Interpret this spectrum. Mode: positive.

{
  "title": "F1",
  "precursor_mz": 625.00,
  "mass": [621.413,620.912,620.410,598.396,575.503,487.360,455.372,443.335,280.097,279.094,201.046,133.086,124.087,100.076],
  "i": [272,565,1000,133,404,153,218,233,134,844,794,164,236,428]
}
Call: Reads as siloxane background ion. This scan alone may not settle the call. RT = 12.8 min

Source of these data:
Source given for the study: cover crops
Material: root exudate
Setting: hydroponic
Method: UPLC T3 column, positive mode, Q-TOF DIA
Project: CoverCrop RootExudates LCMS/MS DIA
